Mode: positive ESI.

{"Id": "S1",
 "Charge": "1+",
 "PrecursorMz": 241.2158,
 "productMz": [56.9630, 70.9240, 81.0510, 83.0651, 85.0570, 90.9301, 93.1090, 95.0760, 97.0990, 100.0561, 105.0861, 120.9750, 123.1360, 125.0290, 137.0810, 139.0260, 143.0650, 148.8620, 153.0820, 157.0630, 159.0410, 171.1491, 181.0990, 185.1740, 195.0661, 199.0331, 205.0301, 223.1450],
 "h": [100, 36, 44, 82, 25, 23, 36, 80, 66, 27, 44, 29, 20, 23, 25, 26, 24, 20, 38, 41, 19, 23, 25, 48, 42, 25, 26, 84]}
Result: Unassigned. Elutes at 37.6 min.

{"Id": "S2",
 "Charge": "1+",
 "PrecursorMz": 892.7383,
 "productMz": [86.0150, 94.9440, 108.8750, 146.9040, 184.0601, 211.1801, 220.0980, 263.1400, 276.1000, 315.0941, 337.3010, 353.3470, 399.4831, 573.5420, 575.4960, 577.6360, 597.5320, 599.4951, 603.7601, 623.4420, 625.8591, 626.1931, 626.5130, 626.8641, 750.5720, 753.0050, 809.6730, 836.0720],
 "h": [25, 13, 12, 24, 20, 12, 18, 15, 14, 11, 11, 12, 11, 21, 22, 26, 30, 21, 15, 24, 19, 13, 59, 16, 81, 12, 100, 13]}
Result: Ion formula probably C57H98NO6+. Elutes at 37.6 min.

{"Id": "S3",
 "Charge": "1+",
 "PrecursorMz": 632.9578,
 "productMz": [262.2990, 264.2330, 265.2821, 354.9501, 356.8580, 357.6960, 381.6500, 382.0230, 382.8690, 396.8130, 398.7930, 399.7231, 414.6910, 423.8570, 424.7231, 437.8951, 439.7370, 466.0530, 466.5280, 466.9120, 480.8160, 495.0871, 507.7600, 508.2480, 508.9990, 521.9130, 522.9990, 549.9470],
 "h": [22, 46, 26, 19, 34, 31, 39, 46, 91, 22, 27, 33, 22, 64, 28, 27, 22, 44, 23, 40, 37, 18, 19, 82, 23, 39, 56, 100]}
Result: Reads as inorganic or metal-containing ion. Elutes at 37.6 min.

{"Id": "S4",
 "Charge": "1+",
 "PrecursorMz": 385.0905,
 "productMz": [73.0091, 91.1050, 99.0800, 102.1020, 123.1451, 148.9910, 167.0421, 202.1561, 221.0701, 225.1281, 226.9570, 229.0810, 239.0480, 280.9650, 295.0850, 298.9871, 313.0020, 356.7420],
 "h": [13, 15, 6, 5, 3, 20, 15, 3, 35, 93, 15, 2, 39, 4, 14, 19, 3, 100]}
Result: Unknown. Elutes at 37.6 min.

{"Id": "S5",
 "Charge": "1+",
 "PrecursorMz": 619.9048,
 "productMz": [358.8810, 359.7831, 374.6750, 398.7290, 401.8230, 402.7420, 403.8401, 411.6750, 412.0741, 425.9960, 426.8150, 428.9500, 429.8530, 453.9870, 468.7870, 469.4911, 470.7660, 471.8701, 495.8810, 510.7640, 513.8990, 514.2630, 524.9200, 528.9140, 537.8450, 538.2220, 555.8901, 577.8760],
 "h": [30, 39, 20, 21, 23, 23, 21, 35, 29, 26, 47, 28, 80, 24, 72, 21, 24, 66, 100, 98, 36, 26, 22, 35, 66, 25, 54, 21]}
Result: Reads as inorganic or metal-containing ion. Elutes at 37.6 min.

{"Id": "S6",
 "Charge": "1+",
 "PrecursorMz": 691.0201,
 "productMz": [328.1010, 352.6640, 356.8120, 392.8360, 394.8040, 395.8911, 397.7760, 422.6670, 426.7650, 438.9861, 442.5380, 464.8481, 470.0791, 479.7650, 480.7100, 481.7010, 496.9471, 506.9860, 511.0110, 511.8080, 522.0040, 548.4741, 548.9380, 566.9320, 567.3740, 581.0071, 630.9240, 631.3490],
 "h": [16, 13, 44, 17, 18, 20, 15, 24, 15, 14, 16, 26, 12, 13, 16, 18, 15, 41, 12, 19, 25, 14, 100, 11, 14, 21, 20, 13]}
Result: Reads as inorganic or metal-containing ion. Elutes at 37.6 min.

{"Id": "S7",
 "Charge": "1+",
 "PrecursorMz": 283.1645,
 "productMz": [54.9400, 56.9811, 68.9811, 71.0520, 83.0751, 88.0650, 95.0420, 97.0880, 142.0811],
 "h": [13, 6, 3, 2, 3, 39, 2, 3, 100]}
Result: Ion formula probably C14H23N2O4+. A better scan would help confirm this. Some main peaks are unassigned, so the spectrum may be mixed. Elutes at 37.6 min.

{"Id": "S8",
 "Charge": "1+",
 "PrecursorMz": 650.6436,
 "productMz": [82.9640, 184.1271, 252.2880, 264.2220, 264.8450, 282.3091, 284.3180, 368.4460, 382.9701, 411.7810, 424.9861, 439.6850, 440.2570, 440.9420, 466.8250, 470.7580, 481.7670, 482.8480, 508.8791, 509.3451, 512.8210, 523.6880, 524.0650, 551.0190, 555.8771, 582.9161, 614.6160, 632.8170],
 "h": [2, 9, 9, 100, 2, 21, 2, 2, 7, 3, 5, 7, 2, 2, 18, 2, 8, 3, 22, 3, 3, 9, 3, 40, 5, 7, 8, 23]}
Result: Ion formula probably C42H84NO3+. This ion alone may not settle the call. Some main peaks are unassigned, so the spectrum may be mixed. Elutes at 37.6 min.

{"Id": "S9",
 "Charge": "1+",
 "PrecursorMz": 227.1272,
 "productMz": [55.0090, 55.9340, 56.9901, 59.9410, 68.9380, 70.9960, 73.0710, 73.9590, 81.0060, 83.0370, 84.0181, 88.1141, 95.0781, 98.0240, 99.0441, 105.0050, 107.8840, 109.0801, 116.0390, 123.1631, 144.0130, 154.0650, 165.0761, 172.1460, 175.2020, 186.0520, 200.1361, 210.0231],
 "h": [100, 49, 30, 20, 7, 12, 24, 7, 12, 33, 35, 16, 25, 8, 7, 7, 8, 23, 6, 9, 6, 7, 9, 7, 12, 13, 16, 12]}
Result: Ion formula probably C12H19O4+. A better scan would help confirm this. Some main peaks are unassigned, so the spectrum may be mixed. Elutes at 37.6 min.

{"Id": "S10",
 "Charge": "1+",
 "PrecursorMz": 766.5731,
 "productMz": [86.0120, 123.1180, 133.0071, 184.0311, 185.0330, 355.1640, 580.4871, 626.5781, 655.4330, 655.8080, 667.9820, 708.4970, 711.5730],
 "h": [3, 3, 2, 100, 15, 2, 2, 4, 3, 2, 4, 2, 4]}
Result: Ion formula probably C44H81NO7P+. A better scan would help confirm this. Elutes at 37.6 min.

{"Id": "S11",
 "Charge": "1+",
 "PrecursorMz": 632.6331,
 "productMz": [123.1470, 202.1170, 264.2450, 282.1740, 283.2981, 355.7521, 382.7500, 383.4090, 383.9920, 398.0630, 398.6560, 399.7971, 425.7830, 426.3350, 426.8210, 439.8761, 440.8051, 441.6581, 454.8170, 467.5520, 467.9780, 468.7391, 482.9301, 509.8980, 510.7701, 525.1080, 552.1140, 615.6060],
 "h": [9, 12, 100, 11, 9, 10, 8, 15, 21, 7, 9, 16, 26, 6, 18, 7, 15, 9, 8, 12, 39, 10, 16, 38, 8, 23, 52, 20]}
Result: Ion formula probably C42H82NO2+. Some main peaks are unassigned, so the spectrum may be mixed. Elutes at 37.6 min.

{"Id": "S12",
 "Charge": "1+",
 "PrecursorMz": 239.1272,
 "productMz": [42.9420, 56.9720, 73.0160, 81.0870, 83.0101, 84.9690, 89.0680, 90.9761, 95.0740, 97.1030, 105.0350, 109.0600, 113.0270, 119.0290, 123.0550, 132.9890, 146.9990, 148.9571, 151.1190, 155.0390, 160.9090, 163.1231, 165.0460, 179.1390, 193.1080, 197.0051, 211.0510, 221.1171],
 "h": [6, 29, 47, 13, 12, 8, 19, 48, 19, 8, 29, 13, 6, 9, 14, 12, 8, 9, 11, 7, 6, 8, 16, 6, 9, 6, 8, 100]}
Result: Neutral losses: H2O to 221.1171. Elutes at 37.6 min.

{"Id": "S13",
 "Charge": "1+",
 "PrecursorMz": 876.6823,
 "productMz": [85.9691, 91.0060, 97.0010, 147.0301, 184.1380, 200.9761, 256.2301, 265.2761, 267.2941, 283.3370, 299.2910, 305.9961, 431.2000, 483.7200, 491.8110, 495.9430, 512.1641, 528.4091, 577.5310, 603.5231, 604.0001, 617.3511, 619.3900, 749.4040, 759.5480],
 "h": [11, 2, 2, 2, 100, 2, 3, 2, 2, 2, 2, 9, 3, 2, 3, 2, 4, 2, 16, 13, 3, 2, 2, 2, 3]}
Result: Ion formula probably C52H95NO7P+. A better scan would help confirm this. Elutes at 37.6 min.

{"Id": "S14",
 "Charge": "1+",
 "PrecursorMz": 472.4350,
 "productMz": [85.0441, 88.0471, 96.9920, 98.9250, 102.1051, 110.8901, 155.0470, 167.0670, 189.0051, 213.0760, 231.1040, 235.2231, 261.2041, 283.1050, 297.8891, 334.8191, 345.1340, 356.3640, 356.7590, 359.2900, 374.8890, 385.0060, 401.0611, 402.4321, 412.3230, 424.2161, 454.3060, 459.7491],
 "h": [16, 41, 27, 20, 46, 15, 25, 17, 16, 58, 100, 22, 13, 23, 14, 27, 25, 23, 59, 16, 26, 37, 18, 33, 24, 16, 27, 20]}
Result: Ion formula probably C28H58NO4+. A better scan would help confirm this. Some main peaks are unassigned, so the spectrum may be mixed. Elutes at 37.6 min.

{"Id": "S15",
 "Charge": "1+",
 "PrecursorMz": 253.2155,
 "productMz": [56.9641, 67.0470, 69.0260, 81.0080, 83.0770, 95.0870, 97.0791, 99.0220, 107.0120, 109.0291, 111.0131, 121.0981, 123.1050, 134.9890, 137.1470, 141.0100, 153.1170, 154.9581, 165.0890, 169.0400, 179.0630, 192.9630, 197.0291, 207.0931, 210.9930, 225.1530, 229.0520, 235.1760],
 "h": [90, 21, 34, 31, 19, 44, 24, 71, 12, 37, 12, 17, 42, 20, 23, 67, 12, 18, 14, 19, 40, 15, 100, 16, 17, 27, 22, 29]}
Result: Unassigned. Elutes at 37.6 min.

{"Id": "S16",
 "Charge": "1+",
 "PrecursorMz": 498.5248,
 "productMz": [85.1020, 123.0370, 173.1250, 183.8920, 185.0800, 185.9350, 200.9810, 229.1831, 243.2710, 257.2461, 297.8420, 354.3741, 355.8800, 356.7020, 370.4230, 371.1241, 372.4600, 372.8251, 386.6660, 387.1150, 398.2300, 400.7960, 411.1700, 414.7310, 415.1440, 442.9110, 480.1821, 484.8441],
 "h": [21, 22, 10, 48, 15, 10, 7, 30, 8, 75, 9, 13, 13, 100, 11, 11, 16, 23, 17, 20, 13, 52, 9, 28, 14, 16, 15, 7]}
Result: Ion formula probably C32H68NO2+. Some main peaks are unassigned, so the spectrum may be mixed. Elutes at 37.7 min.

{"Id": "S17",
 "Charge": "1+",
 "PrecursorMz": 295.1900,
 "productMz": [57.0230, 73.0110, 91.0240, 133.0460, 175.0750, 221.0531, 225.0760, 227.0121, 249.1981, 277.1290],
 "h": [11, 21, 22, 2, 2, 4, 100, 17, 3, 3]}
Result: Reads as siloxane background ion. A better scan would help confirm this. Elutes at 37.7 min.

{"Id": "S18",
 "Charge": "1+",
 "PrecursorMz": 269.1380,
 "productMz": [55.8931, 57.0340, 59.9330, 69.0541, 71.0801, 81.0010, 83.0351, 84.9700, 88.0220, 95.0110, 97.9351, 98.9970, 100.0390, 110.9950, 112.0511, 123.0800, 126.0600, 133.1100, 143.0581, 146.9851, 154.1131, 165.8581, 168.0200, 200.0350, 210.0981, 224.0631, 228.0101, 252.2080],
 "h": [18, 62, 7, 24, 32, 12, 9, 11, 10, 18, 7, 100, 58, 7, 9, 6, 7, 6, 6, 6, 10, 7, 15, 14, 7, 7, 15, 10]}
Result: Not annotated. Elutes at 37.7 min.

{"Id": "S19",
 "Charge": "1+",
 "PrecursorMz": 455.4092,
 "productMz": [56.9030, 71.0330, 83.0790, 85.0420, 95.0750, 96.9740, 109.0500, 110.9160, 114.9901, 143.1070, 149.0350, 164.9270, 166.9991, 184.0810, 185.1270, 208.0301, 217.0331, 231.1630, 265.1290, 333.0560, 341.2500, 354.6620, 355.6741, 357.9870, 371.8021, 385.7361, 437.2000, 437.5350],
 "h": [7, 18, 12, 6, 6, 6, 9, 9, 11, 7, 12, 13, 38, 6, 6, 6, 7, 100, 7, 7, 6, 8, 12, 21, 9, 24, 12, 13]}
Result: Ion formula probably C28H55O4+. Some main peaks are unassigned, so the spectrum may be mixed. Elutes at 37.7 min.

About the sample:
Sample origin: Homo sapiens
Mass spectrometer: Orbitrap Eclipse
Material: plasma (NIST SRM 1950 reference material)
Method: MS/MS in quadrupole linear ion trap
Dataset: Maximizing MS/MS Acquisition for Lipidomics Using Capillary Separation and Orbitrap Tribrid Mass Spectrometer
